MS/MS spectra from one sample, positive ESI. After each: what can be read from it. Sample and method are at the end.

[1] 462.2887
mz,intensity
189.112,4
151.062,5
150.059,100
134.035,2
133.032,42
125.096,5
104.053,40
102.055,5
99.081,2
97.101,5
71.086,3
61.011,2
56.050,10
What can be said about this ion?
Tentative composition C23H44NO6S+. Confidence 0.72. It comes off at 2.9 min.
Fragment ions: 56.050: C3H6N+ | 97.101: C7H13+ | 102.055: C4H8NO2+ | 104.053: C4H10NS+ | 125.096: C8H13O+ | 133.032: C5H9O2S+ | 150.059: C5H12NO2S+ | 189.112: C9H17O4+

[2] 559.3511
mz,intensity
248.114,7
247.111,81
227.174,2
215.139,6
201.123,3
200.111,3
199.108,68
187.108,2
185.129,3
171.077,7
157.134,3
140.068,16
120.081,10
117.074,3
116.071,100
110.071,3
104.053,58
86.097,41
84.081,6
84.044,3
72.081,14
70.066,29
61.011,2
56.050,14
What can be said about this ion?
By mass alone: 120.081 C8H10N+, 116.071 C5H10NO2+, 86.097 C5H12N+, 84.081 C5H10N+, 72.081 C4H10N+, 70.066 C4H8N+, 56.050 C3H6N+. Commonly read as 86.097 (leucine or isoleucine immonium), 70.066 (proline immonium), though other structures fit. No formula scored well. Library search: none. It comes off at 2.9 min.

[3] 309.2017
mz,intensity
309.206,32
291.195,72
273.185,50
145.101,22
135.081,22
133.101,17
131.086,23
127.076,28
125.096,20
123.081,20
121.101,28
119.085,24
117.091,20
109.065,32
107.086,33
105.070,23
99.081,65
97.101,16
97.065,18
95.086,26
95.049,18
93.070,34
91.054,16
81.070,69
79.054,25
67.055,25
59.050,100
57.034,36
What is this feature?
By mass alone: 121.101 C9H13+, 107.086 C8H11+, 105.070 C8H9+, 97.101 C7H13+, 95.086 C7H11+, 93.070 C7H9+, 91.054 C7H7+, 81.070 C6H9+, 79.054 C6H7+, 67.055 C5H7+, 59.050 C3H7O+, 57.034 C3H5O+. Commonly read as 91.054 (benzyl or tropylium), though other structures fit. No formula scored well. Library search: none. It comes off at 2.9 min.

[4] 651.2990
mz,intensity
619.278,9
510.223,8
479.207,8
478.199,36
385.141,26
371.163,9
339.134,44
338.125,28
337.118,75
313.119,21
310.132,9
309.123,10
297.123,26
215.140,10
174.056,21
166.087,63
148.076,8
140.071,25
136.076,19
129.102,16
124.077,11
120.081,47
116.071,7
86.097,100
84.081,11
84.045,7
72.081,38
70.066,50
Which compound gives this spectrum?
Tentative composition C34H43N4O9+. This scan alone may not settle the call. Confidence 0.72. It comes off at 2.9 min.
Fragment ions: 70.066: C4H8N+ | 72.081: C4H10N+ | 84.045: C4H6NO+ | 84.081: C5H10N+ | 86.097: C5H12N+ | 116.071: C5H10NO2+ | 120.081: C8H10N+ | 124.077: C7H10NO+ | 129.102: C6H13N2O+ | 136.076: C8H10NO+ | 140.071: C7H10NO2+ | 148.076: C9H10NO+ | 166.087: C9H12NO2+ | 174.056: C10H8NO2+ | 215.140: C10H19N2O3+ | 297.123: C17H17N2O3+ | 309.123: C18H17N2O3+ | 313.119: C17H17N2O4+ | 337.118: C19H17N2O4+ | 338.125: C16H20NO7+ | 339.134: C19H19N2O4+ | 385.141: C20H21N2O6+ | 479.207: C28H31O7+ | 510.223: C27H32N3O7+ | 619.278: C33H39N4O8+ (CH4O lost)

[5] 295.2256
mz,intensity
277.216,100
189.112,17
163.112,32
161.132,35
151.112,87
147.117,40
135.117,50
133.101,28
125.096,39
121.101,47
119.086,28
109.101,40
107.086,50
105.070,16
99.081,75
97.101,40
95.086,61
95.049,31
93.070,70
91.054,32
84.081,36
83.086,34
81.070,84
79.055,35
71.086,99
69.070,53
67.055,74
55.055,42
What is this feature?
Precursor loses H2O to 277.216. By mass alone: 161.132 C12H17+, 147.117 C11H15+, 135.117 C10H15+, 133.101 C10H13+, 121.101 C9H13+, 119.086 C9H11+, 109.101 C8H13+, 107.086 C8H11+, 105.070 C8H9+, 97.101 C7H13+, 95.086 C7H11+, 93.070 C7H9+, 91.054 C7H7+, 84.081 C5H10N+, 83.086 C6H11+, 81.070 C6H9+, 79.055 C6H7+, 71.086 C5H11+, 69.070 C5H9+, 67.055 C5H7+, 55.055 C4H7+. Commonly read as 91.054 (benzyl or tropylium), 84.081 (lysine or pipecolate immonium), though other structures fit. No formula scored well. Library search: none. It comes off at 2.9 min.

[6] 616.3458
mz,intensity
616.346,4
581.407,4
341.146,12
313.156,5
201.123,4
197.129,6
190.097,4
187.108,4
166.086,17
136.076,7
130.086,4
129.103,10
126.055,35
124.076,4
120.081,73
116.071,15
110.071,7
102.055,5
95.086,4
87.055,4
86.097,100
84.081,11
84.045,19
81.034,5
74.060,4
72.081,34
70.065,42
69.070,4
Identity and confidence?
By mass alone: 129.103 C6H13N2O+, 120.081 C8H10N+, 116.071 C5H10NO2+, 86.097 C5H12N+, 84.081 C5H10N+, 84.045 C4H6NO+, 72.081 C4H10N+, 70.065 C4H8N+. Commonly read as 120.081 (phenylalanine immonium), 86.097 (leucine or isoleucine immonium), 84.045 (glutamate or glutamine fragment), though other structures fit. No formula scored well. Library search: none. It comes off at 2.9 min.

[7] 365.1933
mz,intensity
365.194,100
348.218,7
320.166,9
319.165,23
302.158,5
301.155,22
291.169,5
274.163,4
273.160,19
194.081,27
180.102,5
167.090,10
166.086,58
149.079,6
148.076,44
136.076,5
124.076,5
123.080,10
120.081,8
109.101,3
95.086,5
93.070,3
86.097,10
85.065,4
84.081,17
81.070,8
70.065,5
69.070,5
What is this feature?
By mass alone: 120.081 C8H10N+, 95.086 C7H11+, 86.097 C5H12N+, 84.081 C5H10N+, 81.070 C6H9+, 70.065 C4H8N+, 69.070 C5H9+. Commonly read as 86.097 (leucine or isoleucine immonium), 84.081 (lysine or pipecolate immonium), though other structures fit. Tentative formulas, best first: C16H33N2O3S2+ (score 0.17, explains 86%). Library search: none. It comes off at 2.9 min.

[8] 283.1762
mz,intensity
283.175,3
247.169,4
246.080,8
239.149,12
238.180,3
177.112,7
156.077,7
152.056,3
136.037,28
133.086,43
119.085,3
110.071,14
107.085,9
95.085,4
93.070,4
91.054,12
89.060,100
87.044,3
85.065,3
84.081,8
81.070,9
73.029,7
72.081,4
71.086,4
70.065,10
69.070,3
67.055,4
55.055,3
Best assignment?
By mass alone: 107.085 C8H11+, 91.054 C7H7+, 89.060 C4H9O2+, 84.081 C5H10N+, 81.070 C6H9+, 73.029 C3H5O2+, 70.065 C4H8N+. Commonly read as 89.060 (polyethylene glycol unit), though other structures fit. Tentative formulas, best first: C13H23N4O3+ (score 0.30, explains 88%). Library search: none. It comes off at 3.0 min.

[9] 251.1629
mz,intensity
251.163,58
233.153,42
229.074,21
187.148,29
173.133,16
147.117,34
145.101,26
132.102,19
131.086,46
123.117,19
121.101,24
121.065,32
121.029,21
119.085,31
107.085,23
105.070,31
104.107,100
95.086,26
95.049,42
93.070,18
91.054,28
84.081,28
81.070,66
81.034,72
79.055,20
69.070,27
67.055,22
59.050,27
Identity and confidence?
Precursor loses H2O to 233.153, CH2O2 + H2O to 187.148. By mass alone: 173.133 C13H17+, 147.117 C11H15+, 145.101 C11H13+, 131.086 C10H11+, 123.117 C9H15+, 121.101 C9H13+, 119.085 C9H11+, 107.085 C8H11+, 105.070 C8H9+, 104.107 C5H14NO+, 95.086 C7H11+, 93.070 C7H9+, 91.054 C7H7+, 84.081 C5H10N+, 81.070 C6H9+, 79.055 C6H7+, 69.070 C5H9+, 67.055 C5H7+, 59.050 C3H7O+. Commonly read as 104.107 (choline), 91.054 (benzyl or tropylium), 84.081 (lysine or pipecolate immonium), though other structures fit. No formula scored well. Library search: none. It comes off at 3.0 min.

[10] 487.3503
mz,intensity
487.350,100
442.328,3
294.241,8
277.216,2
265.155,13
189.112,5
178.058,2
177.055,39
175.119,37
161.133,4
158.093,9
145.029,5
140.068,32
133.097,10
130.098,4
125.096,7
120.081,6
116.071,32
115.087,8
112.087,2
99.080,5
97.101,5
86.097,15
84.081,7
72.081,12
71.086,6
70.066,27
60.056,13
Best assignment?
Tentatively 1,3-diaminopropane-CA, CC(CCC(=O)NCCCN)C1CCC2C3C(O)CC4CC(O)CCC4(C)C3CC(O)C12C or a related isomer (C27H48N2O4, [M+Na]+). Another ion of the same compound would help confirm this. Confidence 0.59. It comes off at 3.0 min.
Fragment ions: 70.066: C4H8N+ | 71.086: C5H11+ | 72.081: C4H10N+ | 84.081: C5H10N+ | 86.097: C5H12N+ | 97.101: C7H13+ | 99.080: C6H11O+ | 115.087: C5H11N2O+ | 116.071: C5H10NO2+ | 120.081: C8H10N+ | 125.096: C8H13O+ | 133.097: C5H13N2O2+ | 140.068: C5H11NNaO2+ | 145.029: C9H5O2+ | 161.133: C12H17+ | 177.055: C10H9O3+ | 189.112: C9H17O4+ | 265.155: C14H21N2O3+ | 277.216: C18H29O2+ | 442.328: C26H45NNaO3+ (CH3NO lost) | 487.350: precursor

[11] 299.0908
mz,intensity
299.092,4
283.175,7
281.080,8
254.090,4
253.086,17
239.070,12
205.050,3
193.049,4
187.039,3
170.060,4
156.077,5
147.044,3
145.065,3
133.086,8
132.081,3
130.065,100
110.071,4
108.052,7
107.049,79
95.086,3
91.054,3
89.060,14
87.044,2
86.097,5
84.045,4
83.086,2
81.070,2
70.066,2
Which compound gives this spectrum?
C17H15O5+; most likely C17H14O5 as [M+H]+. No structure assigned. It comes off at 3.0 min.

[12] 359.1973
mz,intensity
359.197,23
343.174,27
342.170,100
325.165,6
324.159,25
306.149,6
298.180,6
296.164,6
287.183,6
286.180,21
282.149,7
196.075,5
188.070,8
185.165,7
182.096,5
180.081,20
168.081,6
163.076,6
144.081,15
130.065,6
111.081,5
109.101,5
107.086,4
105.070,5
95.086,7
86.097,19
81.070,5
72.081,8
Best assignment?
C20H27N2O4+; most likely C20H26N2O4 as [M+H]+. No structure assigned. Confidence 0.80. It comes off at 3.0 min.
Chance of each structure for C20H26N2O4 [M+H]+: O=C(O)CCCCCCCC1NC(C(=O)O)Cc2c1[nH]c1ccccc21 (in silico) 0.17 | not listed 0.83
Fragment ions: 72.081: C4H10N+ | 81.070: C6H9+ | 86.097: C5H12N+ | 95.086: C7H11+ | 105.070: C8H9+ | 109.101: C8H13+ | 111.081: C7H11O+ | 130.065: C9H8N+ | 144.081: C10H10N+ | 163.076: C10H11O2+ | 168.081: C12H10N+ | 180.081: C13H10N+ | 182.096: C13H12N+ | 185.165: C10H21N2O+ | 188.070: C11H10NO2+ | 196.075: C13H10NO+ | 282.149: C18H20NO2+ (C2H7NO2 lost) | 286.180: C18H24NO2+ (C2H3NO2 lost) | 296.164: C19H22NO2+ (CH5NO2 lost) | 298.180: C19H24NO2+ (CH3NO2 lost) | 306.149: C20H20NO2+ (2 H2O + NH3 lost) | 324.159: C20H22NO3+ (H2O + NH3 lost) | 342.170: C20H24NO4+ (NH3 lost) | 359.197: precursor

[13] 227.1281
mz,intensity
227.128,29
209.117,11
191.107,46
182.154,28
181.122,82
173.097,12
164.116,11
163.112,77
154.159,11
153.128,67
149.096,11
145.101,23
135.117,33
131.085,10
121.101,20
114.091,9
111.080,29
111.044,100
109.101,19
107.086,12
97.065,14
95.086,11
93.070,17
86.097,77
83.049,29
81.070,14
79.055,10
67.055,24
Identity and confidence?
Precursor loses 2 H2O to 191.107, CH2O2 to 181.122, CH2O2 + H2O to 163.112, C2H2O3 to 153.128. By mass alone: 135.117 C10H15+, 121.101 C9H13+, 109.101 C8H13+, 107.086 C8H11+, 95.086 C7H11+, 93.070 C7H9+, 86.097 C5H12N+, 81.070 C6H9+, 79.055 C6H7+, 67.055 C5H7+. Commonly read as 86.097 (leucine or isoleucine immonium), though other structures fit. No formula scored well. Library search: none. It comes off at 3.0 min.

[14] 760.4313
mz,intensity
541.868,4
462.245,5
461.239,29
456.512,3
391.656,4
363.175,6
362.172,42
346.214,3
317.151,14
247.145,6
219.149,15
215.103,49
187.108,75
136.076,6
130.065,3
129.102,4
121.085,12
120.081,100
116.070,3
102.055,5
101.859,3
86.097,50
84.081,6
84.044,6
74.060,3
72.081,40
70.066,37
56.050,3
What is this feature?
By mass alone: 120.081 C8H10N+, 86.097 C5H12N+, 84.081 C5H10N+, 84.044 C4H6NO+, 72.081 C4H10N+, 70.066 C4H8N+. Commonly read as 120.081 (phenylalanine immonium), 86.097 (leucine or isoleucine immonium), 70.066 (proline immonium), though other structures fit. No formula scored well. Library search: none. It comes off at 3.0 min.

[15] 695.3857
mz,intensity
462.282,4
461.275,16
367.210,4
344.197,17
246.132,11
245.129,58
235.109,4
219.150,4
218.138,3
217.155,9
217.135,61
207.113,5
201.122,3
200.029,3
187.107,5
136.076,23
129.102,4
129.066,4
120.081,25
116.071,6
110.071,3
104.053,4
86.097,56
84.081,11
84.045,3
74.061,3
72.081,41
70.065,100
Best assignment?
By mass alone: 136.076 C8H10NO+, 120.081 C8H10N+, 116.071 C5H10NO2+, 86.097 C5H12N+, 84.081 C5H10N+, 72.081 C4H10N+, 70.065 C4H8N+. Commonly read as 136.076 (tyrosine immonium), 120.081 (phenylalanine immonium), 86.097 (leucine or isoleucine immonium), though other structures fit. No formula scored well. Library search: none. It comes off at 3.0 min.

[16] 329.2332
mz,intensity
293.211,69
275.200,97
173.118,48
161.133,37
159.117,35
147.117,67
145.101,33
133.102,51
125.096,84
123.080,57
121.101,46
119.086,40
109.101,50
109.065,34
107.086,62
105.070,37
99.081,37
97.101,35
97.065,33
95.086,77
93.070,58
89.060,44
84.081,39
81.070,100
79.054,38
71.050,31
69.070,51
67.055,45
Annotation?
Precursor loses 2 H2O to 293.211, 3 H2O to 275.200. By mass alone: 173.118 C9H17O3+, 121.101 C9H13+, 119.086 C9H11+, 109.101 C8H13+, 107.086 C8H11+, 105.070 C8H9+, 97.101 C7H13+, 95.086 C7H11+, 93.070 C7H9+, 89.060 C4H9O2+, 84.081 C5H10N+, 81.070 C6H9+, 79.054 C6H7+, 71.050 C4H7O+, 69.070 C5H9+, 67.055 C5H7+. Commonly read as 89.060 (polyethylene glycol unit), 84.081 (lysine or pipecolate immonium), though other structures fit. No formula scored well. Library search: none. It comes off at 3.0 min.

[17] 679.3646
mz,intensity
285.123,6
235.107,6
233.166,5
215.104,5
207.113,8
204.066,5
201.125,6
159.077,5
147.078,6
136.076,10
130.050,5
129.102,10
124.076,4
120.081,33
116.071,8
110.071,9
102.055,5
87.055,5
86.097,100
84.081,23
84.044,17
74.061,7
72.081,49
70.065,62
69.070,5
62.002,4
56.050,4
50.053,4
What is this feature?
By mass alone: 120.081 C8H10N+, 116.071 C5H10NO2+, 102.055 C4H8NO2+, 86.097 C5H12N+, 84.081 C5H10N+, 84.044 C4H6NO+, 74.061 C3H8NO+, 72.081 C4H10N+, 70.065 C4H8N+. Commonly read as 120.081 (phenylalanine immonium), 86.097 (leucine or isoleucine immonium), 84.081 (lysine or pipecolate immonium), though other structures fit. No formula scored well. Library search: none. It comes off at 3.0 min.

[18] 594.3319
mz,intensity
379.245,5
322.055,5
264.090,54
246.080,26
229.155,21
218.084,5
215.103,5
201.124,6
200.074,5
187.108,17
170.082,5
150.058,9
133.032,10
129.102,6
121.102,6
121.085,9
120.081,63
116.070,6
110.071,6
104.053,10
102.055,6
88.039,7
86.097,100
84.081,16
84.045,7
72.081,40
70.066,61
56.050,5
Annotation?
By mass alone: 121.102 C9H13+, 120.081 C8H10N+, 116.070 C5H10NO2+, 102.055 C4H8NO2+, 88.039 C3H6NO2+, 86.097 C5H12N+, 84.081 C5H10N+, 84.045 C4H6NO+, 72.081 C4H10N+, 70.066 C4H8N+. Commonly read as 120.081 (phenylalanine immonium), 86.097 (leucine or isoleucine immonium), 84.081 (lysine or pipecolate immonium), though other structures fit. No formula scored well. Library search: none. It comes off at 3.0 min.

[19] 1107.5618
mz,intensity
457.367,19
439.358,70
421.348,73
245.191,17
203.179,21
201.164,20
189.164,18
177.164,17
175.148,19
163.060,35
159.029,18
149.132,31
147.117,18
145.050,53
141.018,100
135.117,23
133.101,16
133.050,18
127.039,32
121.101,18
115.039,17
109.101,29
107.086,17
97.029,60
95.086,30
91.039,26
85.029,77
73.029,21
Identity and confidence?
Tentatively CC1(C)CC2C3=CCC4C5(C)CCC(OC6OC(C(=O)O)C(O)C(O)C6OC6OC(CO)C(O)C(O)C6OC6OC(CO)C(O)C(O)C6O)C(C)(CO)C5CCC4(C)C3(C)CCC2(C)C(OC2OCC(O)C(O)C2O)C1O or a related isomer (C53H86O24, [M+H]+). Likely class: Prenol lipids. Confidence 0.53. It comes off at 3.0 min.
Chance of each structure for C53H86O24 [M+H]+: Soyasaponin A2, CC1(C)CC2C3=CCC4C5(C)CCC(OC6OC(C(=O)O)C(O)C(O)C6OC6OC(CO)C(O)C(O)C6O)C(C)(CO)C5CCC4(C)C3(C)CCC2(C)C(OC2OCC(O)C(OC3OC(CO)C(O)C(O)C3O)C2O)C1O 0.30 | CC1(C)CC2C3=CCC4C5(C)CCC(OC6OC(C(=O)O)C(O)C(O)C6OC6OC(CO)C(O)C(O)C6O)C(C)(CO)C5CCC4(C)C3(C)CCC2(C)C(OC2OCC(O)C(O)C2OC2OC(CO)C(O)C(O)C2O)C1O 0.12 | CC1(C)CC2C3=CCC4C5(C)CCC(OC6OC(C(=O)O)C(O)C(O)C6OC6OC(CO)C(O)C(O)C6OC6OC(CO)C(O)C(O)C6O)C(C)(CO)C5CCC4(C)C3(C)CCC2(C)C(OC2OCC(O)C(O)C2O)C1O 0.06 | CC1(C)CC(O)C2(CO)C(O)CC3(C)C(=CCC4C5(C)CCC(OC6OC(C(=O)O)C(O)C(OC7OCC(O)C(O)C7OC7OC(CO)C(O)C(O)C7O)C6OC6OC(CO)C(O)C(O)C6O)C(C)(C)C5CCC43C)C2C1 0.06 | not listed 0.46
Fragment ions: 73.029: C3H5O2+ | 85.029: C4H5O2+ | 91.039: C3H7O3+ | 95.086: C7H11+ | 97.029: C5H5O2+ | 107.086: C8H11+ | 109.101: C8H13+ | 115.039: C5H7O3+ | 121.101: C9H13+ | 127.039: C6H7O3+ | 133.050: C5H9O4+ | 133.101: C10H13+ | 135.117: C10H15+ | 141.018: C6H5O4+ | 145.050: C6H9O4+ | 147.117: C11H15+ | 149.132: C11H17+ | 159.029: C6H7O5+ | 163.060: C6H11O5+ | 175.148: C13H19+ | 177.164: C13H21+ | 189.164: C14H21+ | 201.164: C15H21+ | 203.179: C15H23+ | 245.191: C17H25O+ | 421.348: C30H45O+ | 439.358: C30H47O2+ | 457.367: C30H49O3+

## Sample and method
Sample origin: Mus musculus
Instrument: Q Exactive
Method: C18 UHPLC, Q Exactive, positive mode
Material: feces
Strain: C57BL/6N
Study: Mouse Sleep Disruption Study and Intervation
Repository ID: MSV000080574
